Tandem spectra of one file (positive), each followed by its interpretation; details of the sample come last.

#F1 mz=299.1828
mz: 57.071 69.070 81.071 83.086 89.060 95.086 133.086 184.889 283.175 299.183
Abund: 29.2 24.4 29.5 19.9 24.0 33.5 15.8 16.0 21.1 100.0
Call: Likely formula C14H28O5 ([M+Na]+, ion C14H28NaO5+). (p = 0.79). tR 212 s.
Possible structures for C14H28O5 [M+Na]+ (probability): 2,3,14-trihydroxytetradecanoic acid, O=C(O)C(O)C(O)CCCCCCCCCCCO (10%); something else (90%)
Assigned peaks: 57.071 C4H9+; 69.070 C5H9+; 81.071 C6H9+; 83.086 C6H11+; 89.060 C4H9O2+; 95.086 C7H11+; 133.086 C6H13O3+; 299.183 precursor

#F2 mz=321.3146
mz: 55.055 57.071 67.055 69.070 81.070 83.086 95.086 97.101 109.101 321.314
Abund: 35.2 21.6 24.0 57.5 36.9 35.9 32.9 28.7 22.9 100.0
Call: Likely formula C22H42O2 ([M+H-H2O]+, ion C22H41O+). Likely class: Fatty Acyls. (p = 0.85). tR 212 s.
Assigned peaks: 55.055 C4H7+; 57.071 C4H9+; 67.055 C5H7+; 69.070 C5H9+; 81.070 C6H9+; 83.086 C6H11+; 95.086 C7H11+; 97.101 C7H13+; 109.101 C8H13+; 321.314 precursor

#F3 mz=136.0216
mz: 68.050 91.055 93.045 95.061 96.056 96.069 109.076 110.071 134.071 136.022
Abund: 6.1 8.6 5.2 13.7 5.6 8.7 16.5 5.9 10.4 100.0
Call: Ion formula probably C7H6NS+. This spectrum alone may not be enough to confirm it. tR 212 s.

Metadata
Species: Mus musculus
MS platform: Q Exactive
Run details: method: C8 column, positive mode, Q Exactive; run type: standard
Title: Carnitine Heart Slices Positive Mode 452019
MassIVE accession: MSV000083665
